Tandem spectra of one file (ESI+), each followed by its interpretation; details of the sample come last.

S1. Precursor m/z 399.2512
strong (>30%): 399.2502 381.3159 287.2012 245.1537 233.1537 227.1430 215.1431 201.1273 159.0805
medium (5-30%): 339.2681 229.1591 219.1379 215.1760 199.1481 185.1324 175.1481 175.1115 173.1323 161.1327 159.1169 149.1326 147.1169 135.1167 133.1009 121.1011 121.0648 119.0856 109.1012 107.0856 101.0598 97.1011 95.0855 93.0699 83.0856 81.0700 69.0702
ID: Low-mass fragments fit 173.1323 C13H17+, 161.1327 C12H17+, 121.0648 C8H9O+, 119.0856 C9H11+, 109.1012 C8H13+, 107.0856 C8H11+, 101.0598 C5H9O2+, 97.1011 C7H13+, 95.0855 C7H11+, 93.0699 C7H9+, 83.0856 C6H11+, 81.0700 C6H9+, 69.0702 C5H9+. No confident formula. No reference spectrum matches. RT 7.5 min.

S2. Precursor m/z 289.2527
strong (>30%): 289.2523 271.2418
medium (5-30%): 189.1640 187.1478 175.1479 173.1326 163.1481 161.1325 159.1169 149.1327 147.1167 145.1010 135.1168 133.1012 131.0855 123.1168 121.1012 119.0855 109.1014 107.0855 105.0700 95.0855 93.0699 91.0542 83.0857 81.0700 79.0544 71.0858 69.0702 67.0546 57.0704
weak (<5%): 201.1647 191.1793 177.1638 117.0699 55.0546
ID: Ion C20H33O+, likely [M+H-H2O]+ of C20H34O2; structure open. Class: Fatty Acyls. RT 7.5 min.
Fragment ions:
  55.0546 C4H7+
  57.0704 C4H9+
  67.0546 C5H7+
  69.0702 C5H9+
  71.0858 C5H11+
  79.0544 C6H7+
  81.0700 C6H9+
  83.0857 C6H11+
  91.0542 C7H7+ (loss of C13H26O)
  93.0699 C7H9+ (loss of C13H24O)
  95.0855 C7H11+ (loss of C13H22O)
  105.0700 C8H9+ (loss of C12H24O)
  107.0855 C8H11+ (loss of C12H22O)
  109.1014 C8H13+ (loss of C12H20O)
  117.0699 C9H9+ (loss of C11H24O)
  119.0855 C9H11+ (loss of C11H22O)
  161.1325 C12H17+ (loss of C8H16O)
  163.1481 C12H19+ (loss of C8H14O)
  173.1326 C13H17+ (loss of C7H16O)
  175.1479 C13H19+ (loss of C7H14O)
  177.1638 C13H21+ (loss of C7H12O)
  187.1478 C14H19+ (loss of C6H14O)
  189.1640 C14H21+ (loss of C6H12O)
  191.1793 C14H23+ (loss of C6H10O)
  201.1647 C15H21+ (loss of C5H12O)
  271.2418 C20H31+ (loss of H2O)
  289.2523 precursor

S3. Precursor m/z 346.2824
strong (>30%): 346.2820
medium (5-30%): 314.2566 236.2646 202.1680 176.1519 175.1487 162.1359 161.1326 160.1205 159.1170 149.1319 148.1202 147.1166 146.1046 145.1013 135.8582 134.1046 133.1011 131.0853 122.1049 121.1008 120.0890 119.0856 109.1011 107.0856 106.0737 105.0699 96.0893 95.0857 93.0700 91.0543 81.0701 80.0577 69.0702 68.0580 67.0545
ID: Probably FA 22:4;O methyl ester, C23H38O3, as [M+H-H2O]+. What was isolated is the M+1 isotope of that ion. RT 7.7 min.

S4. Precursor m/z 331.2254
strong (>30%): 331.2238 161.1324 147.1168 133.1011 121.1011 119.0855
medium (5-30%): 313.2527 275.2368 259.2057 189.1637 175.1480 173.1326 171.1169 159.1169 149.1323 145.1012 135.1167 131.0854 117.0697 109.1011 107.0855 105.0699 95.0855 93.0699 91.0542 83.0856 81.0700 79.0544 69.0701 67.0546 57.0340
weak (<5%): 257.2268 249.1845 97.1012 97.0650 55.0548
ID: Best ion formula, uncertain: C19H32NaO3+. This ion alone may not settle the call. RT 7.5 min.
Fragment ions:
  55.0548 C4H7+
  57.0340 C3H5O+
  67.0546 C5H7+
  69.0701 C5H9+
  79.0544 C6H7+
  81.0700 C6H9+
  83.0856 C6H11+
  91.0542 C7H7+
  93.0699 C7H9+
  95.0855 C7H11+
  97.0650 C6H9O+
  97.1012 C7H13+
  105.0699 C8H9+
  107.0855 C8H11+
  109.1011 C8H13+
  117.0697 C9H9+
  119.0855 C9H11+
  161.1324 C12H17+ (loss of C7H15NaO3)
  171.1169 C13H15+ (loss of C6H17NaO3)
  173.1326 C13H17+ (loss of C6H15NaO3)
  175.1480 C13H19+ (loss of C6H13NaO3)
  189.1637 C14H21+ (loss of C5H11NaO3)
  249.1845 C16H25O2+ (loss of C3H7NaO)
  257.2268 C19H29+ (loss of H3NaO3)
  259.2057 C18H27O+ (loss of CH5NaO2)
  331.2238 precursor

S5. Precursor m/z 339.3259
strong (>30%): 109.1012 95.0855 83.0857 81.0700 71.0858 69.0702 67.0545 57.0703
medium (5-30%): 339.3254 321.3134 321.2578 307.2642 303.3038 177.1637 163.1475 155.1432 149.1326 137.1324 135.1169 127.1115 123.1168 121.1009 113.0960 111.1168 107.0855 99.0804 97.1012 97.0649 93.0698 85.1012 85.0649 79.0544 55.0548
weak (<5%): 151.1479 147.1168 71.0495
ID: [M+H-H2O]+ of C22H44O3; a weak lead is 8-hydroxydocosanoic acid, CCCCCCCCCCCCCCC(O)CCCCCCC(=O)O or something close to it. RT 7.5 min.
Fragment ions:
  55.0548 C4H7+
  57.0703 C4H9+
  67.0545 C5H7+
  69.0702 C5H9+
  71.0495 C4H7O+
  71.0858 C5H11+
  79.0544 C6H7+
  81.0700 C6H9+
  83.0857 C6H11+
  85.0649 C5H9O+
  85.1012 C6H13+
  93.0698 C7H9+
  95.0855 C7H11+
  97.0649 C6H9O+
  97.1012 C7H13+
  99.0804 C6H11O+
  107.0855 C8H11+
  109.1012 C8H13+
  111.1168 C8H15+
  113.0960 C7H13O+
  127.1115 C8H15O+
  137.1324 C10H17+
  151.1479 C11H19+ (loss of C11H24O2)
  155.1432 C10H19O+ (loss of C12H24O)
  163.1475 C12H19+ (loss of C10H24O2)
  177.1637 C13H21+ (loss of C9H22O2)
  303.3038 C22H39+ (loss of 2 H2O)
  339.3254 precursor

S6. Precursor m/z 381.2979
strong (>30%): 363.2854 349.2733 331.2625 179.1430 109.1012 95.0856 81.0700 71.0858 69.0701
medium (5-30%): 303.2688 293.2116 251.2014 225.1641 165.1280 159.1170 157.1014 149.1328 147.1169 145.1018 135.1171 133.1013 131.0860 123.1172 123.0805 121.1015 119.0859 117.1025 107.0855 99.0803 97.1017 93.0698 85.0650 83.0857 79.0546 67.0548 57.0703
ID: Low-mass fragments fit 157.1014 C12H13+, 123.0805 C8H11O+, 119.0859 C9H11+, 117.1025 C5H13N2O+, 109.1012 C8H13+, 107.0855 C8H11+, 99.0803 C6H11O+, 95.0856 C7H11+, 93.0698 C7H9+, 85.0650 C5H9O+, 83.0857 C6H11+, 81.0700 C6H9+, 79.0546 C6H7+, 71.0858 C5H11+, 69.0701 C5H9+, 57.0703 C4H9+. No confident formula. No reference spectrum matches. RT 7.4 min.

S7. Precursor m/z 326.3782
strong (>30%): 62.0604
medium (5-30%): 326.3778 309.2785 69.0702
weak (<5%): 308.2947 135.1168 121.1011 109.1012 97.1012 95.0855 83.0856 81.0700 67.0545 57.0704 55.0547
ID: The ion is C22H48N+. A better scan would help confirm this. Much of the strong signal is not assigned to this ion. RT 7.5 min.

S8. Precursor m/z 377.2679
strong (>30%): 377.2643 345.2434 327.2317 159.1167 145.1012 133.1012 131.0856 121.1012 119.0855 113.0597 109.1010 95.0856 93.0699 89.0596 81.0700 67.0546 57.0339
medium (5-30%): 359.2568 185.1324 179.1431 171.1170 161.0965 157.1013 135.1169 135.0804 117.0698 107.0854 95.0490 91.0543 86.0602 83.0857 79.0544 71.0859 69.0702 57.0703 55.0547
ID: Losses from the precursor: H2O to 359.2568. Low-mass fragments fit 171.1170 C13H15+, 157.1013 C12H13+, 135.0804 C9H11O+, 119.0855 C9H11+, 117.0698 C9H9+, 113.0597 C6H9O2+, 109.1010 C8H13+, 107.0854 C8H11+, 95.0856 C7H11+, 95.0490 C6H7O+, 93.0699 C7H9+, 91.0543 C7H7+, 89.0596 C4H9O2+, 86.0602 C4H8NO+, 83.0857 C6H11+, 81.0700 C6H9+, 79.0544 C6H7+, 71.0859 C5H11+, 69.0702 C5H9+, 67.0546 C5H7+, 57.0703 C4H9+, 57.0339 C3H5O+. Possible markers: 91.0543 (benzyl or tropylium), 89.0596 (polyethylene glycol unit). No confident formula. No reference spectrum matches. RT 7.5 min.

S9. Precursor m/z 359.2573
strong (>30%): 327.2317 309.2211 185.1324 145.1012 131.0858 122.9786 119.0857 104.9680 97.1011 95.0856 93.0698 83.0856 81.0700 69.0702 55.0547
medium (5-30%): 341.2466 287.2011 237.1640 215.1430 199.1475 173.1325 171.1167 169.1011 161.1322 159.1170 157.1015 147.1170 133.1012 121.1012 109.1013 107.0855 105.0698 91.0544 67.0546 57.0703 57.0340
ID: Best ion formula, uncertain: C23H35O3+. RT 7.5 min.
Fragment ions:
  55.0547 C4H7+
  57.0340 C3H5O+
  57.0703 C4H9+
  67.0546 C5H7+
  69.0702 C5H9+
  81.0700 C6H9+
  83.0856 C6H11+
  91.0544 C7H7+
  93.0698 C7H9+
  95.0856 C7H11+
  97.1011 C7H13+
  105.0698 C8H9+
  107.0855 C8H11+
  109.1013 C8H13+
  119.0857 C9H11+
  157.1015 C12H13+
  161.1322 C12H17+ (loss of C11H18O3)
  169.1011 C13H13+ (loss of C10H22O3)
  171.1167 C13H15+ (loss of C10H20O3)
  173.1325 C13H17+ (loss of C10H18O3)
  185.1324 C14H17+ (loss of C9H18O3)
  199.1475 C15H19+ (loss of C8H16O3)
  215.1430 C15H19O+ (loss of C8H16O2)
  287.2011 C19H27O2+ (loss of C4H8O)
  309.2211 C22H29O+ (loss of CH6O2)
  327.2317 C22H31O2+ (loss of CH4O)

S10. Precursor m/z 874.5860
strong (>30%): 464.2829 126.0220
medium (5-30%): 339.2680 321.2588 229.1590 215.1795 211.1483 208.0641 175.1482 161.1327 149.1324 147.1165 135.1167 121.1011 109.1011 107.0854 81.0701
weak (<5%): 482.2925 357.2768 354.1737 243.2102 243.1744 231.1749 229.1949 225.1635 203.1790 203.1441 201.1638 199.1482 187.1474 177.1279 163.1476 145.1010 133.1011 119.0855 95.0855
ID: Ion C50H84NO9S+, likely [M+H]+ of C50H83NO9S; structure open. Class: Steroids and steroid derivatives. RT 7.7 min.
Ranked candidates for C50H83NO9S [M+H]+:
  22% CC(CCC(=O)OC1CCC2(C)C(CCC3C2CC(O)C2(C)C(C(C)CCC(=O)NCCS(=O)(=O)O)CCC32)C1)C1CCC2C3C(O)CC4CC(O)CCC4(C)C3CCC12C
  12% CC(CCC(=O)OC1CCC2(C)C(CCC3C2CC(O)C2(C)C(C(C)CCC(=O)NCCS(=O)(=O)O)CCC32)C1)C1CCC2C3CCC4CC(O)CCC4(C)C3CC(O)C12C (in silico)
  9% CC(CCC(=O)OC1CCC2(C)C(C1)CC(O)C1C2CCC2(C)C(C(C)CCC(=O)NCCS(=O)(=O)O)CCC12)C1CCC2C3C(O)CC4CC(O)CCC4(C)C3CCC12C
  4% CC(CCC(=O)OC1CC2CC(O)CCC2(C)C2CCC3(C)C(C(C)CCC(=O)NCCS(=O)(=O)O)CCC3C12)C1CCC2C3C(O)CC4CC(O)CCC4(C)C3CCC12C
  53% something else
Fragment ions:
  81.0701 C6H9+
  95.0855 C7H11+
  107.0854 C8H11+
  109.1011 C8H13+
  126.0220 C2H8NO3S+
  161.1327 C12H17+
  175.1482 C13H19+
  201.1638 C15H21+
  203.1790 C15H23+
  208.0641 C7H14NO4S+
  211.1483 C16H19+
  215.1795 C16H23+
  225.1635 C17H21+
  229.1590 C16H21O+
  321.2588 C24H33+
  339.2680 C24H35O+
  464.2829 C26H42NO4S+

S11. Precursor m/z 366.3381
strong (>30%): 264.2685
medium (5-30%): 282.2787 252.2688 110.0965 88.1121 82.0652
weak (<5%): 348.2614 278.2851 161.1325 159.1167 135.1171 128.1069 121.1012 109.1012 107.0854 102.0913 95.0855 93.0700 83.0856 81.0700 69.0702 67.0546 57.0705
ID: A weak lead: Cer 23:1;O2, C23H45NO3, [M+H-H2O]+. RT 7.7 min.
Fragment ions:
  81.0700 C6H9+
  82.0652 C5H8N+
  88.1121 C5H14N+
  110.0965 C7H12N+
  252.2688 C17H34N+ (loss of C6H10O2)
  264.2685 C18H34N+ (loss of C5H10O2)
  278.2851 C19H36N+ (loss of C4H8O2)
  282.2787 C18H36NO+ (loss of C5H8O)

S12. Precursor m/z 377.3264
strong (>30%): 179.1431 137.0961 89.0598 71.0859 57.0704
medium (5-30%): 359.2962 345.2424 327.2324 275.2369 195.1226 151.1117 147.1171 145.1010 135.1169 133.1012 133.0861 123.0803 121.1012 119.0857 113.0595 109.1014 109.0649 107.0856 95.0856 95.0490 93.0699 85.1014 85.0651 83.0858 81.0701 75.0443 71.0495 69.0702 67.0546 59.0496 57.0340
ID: Ion C21H45O5+, likely [M+H]+ of C21H44O5; structure open. A better scan would help confirm this. RT 7.6 min.
Ranked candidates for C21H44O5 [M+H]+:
  48% 2-[2-[2-(2-tridecoxyethoxy)ethoxy]ethoxy]ethanol, CCCCCCCCCCCCCOCCOCCOCCOCCO
  52% something else
Fragment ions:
  57.0340 C3H5O+
  57.0704 C4H9+
  59.0496 C3H7O+
  67.0546 C5H7+
  69.0702 C5H9+
  71.0495 C4H7O+
  71.0859 C5H11+
  75.0443 C3H7O2+
  81.0701 C6H9+
  83.0858 C6H11+
  85.0651 C5H9O+
  85.1014 C6H13+
  93.0699 C7H9+
  95.0490 C6H7O+
  95.0856 C7H11+
  107.0856 C8H11+
  109.0649 C7H9O+
  109.1014 C8H13+
  113.0595 C6H9O2+
  119.0857 C9H11+
  123.0803 C8H11O+
  137.0961 C9H13O+
  151.1117 C10H15O+
  179.1431 C12H19O+ (loss of C9H26O4)
  195.1226 C8H19O5+ (loss of C13H26)
  275.2369 C19H31O+ (loss of C2H14O4)

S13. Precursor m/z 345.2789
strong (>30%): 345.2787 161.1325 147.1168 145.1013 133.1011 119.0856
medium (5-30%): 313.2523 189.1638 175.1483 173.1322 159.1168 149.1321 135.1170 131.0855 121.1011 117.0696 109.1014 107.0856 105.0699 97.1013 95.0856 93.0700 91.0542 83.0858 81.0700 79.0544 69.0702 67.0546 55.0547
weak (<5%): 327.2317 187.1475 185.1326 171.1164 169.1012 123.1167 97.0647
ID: A weak lead: FA 22:4;O methyl ester, C23H38O3, [M+H-H2O]+. RT 7.7 min.
Fragment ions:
  55.0547 C4H7+
  67.0546 C5H7+
  69.0702 C5H9+
  79.0544 C6H7+
  81.0700 C6H9+
  83.0858 C6H11+
  91.0542 C7H7+
  93.0700 C7H9+
  95.0856 C7H11+
  97.0647 C6H9O+
  97.1013 C7H13+
  105.0699 C8H9+
  107.0856 C8H11+
  109.1014 C8H13+
  117.0696 C9H9+
  119.0856 C9H11+
  161.1325 C12H17+ (loss of C11H20O2)
  169.1012 C13H13+ (loss of C10H24O2)
  171.1164 C13H15+ (loss of C10H22O2)
  173.1322 C13H17+ (loss of C10H20O2)
  175.1483 C13H19+ (loss of C10H18O2)
  185.1326 C14H17+ (loss of C9H20O2)
  187.1475 C14H19+ (loss of C9H18O2)
  189.1638 C14H21+ (loss of C9H16O2)
  313.2523 C22H33O+ (loss of CH4O)
  345.2787 precursor

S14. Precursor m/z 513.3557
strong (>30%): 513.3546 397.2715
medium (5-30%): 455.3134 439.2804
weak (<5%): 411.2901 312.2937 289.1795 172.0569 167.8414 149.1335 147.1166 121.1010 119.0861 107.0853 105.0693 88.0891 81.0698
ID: Best ion formula, uncertain: C30H50NaO5+. RT 7.4 min.
Fragment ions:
  107.0853 C8H11+
  397.2715 C24H38NaO3+ (loss of C6H12O2)
  455.3134 C27H44NaO4+ (loss of C3H6O)
  513.3546 precursor

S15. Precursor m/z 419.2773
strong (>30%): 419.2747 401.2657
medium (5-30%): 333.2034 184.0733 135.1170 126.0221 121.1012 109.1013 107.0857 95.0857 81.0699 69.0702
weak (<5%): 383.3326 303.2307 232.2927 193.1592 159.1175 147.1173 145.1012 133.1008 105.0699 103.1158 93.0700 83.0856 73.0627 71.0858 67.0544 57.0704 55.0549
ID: Ion C23H40NaO5+, likely [M+Na]+ of C23H40O5; structure open. A better scan would help confirm this. RT 7.4 min.
Fragment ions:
  55.0549 C4H7+
  57.0704 C4H9+
  67.0544 C5H7+
  69.0702 C5H9+
  71.0858 C5H11+
  81.0699 C6H9+
  83.0856 C6H11+
  93.0700 C7H9+
  95.0857 C7H11+
  105.0699 C8H9+
  107.0857 C8H11+
  109.1013 C8H13+
  184.0733 C9H12O4+•
  193.1592 C13H21O+
  333.2034 C18H30NaO4+ (loss of C5H10O)
  401.2657 C23H38NaO4+ (loss of H2O)
  419.2747 precursor

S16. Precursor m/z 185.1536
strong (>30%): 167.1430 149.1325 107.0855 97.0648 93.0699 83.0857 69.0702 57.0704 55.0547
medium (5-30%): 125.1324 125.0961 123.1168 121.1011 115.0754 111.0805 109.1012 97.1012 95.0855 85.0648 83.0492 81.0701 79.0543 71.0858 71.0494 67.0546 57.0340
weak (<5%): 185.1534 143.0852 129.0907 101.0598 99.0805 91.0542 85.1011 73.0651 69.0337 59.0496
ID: [M+H]+ of C11H20O2; probably delta-Undecalactone, CCCCCCC1CCCC(=O)O1 or a near isomer. RT 7.6 min.
Ranked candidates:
  16% delta-Undecalactone, CCCCCCC1CCCC(=O)O1 as [M+H]+
  6% 11-hydroxyundecanoic acid, O=C(O)CCCCCCCCCCO as [M+H-H2O]+
  4% CCCCCCC1(C)CCC(=O)O1 as [M+H]+
  74% something else
Fragment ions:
  55.0547 C4H7+ (loss of C7H14O2)
  57.0340 C3H5O+ (loss of C8H16O)
  57.0704 C4H9+ (loss of C7H12O2)
  59.0496 C3H7O+ (loss of C8H14O)
  67.0546 C5H7+ (loss of C6H14O2)
  69.0702 C5H9+ (loss of C6H12O2)
  71.0494 C4H7O+ (loss of C7H14O)
  71.0858 C5H11+ (loss of C6H10O2)
  79.0543 C6H7+ (loss of C5H14O2)
  81.0701 C6H9+ (loss of C5H12O2)
  83.0492 C5H7O+ (loss of C6H14O)
  83.0857 C6H11+ (loss of C5H10O2)
  85.0648 C5H9O+ (loss of C6H12O)
  93.0699 C7H9+ (loss of C4H12O2)
  95.0855 C7H11+ (loss of C4H10O2)
  97.0648 C6H9O+ (loss of C5H12O)
  97.1012 C7H13+ (loss of C4H8O2)
  107.0855 C8H11+ (loss of C3H10O2)
  109.1012 C8H13+ (loss of C3H8O2)
  111.0805 C7H11O+ (loss of C4H10O)
  115.0754 C6H11O2+ (loss of C5H10)
  125.0961 C8H13O+ (loss of C3H8O)
  125.1324 C9H17+ (loss of C2H4O2)
  167.1430 C11H19O+ (loss of H2O)
  185.1534 precursor

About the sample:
Source given for the study: environmental samples
Mass spectrometer: Q Exactive
Preparation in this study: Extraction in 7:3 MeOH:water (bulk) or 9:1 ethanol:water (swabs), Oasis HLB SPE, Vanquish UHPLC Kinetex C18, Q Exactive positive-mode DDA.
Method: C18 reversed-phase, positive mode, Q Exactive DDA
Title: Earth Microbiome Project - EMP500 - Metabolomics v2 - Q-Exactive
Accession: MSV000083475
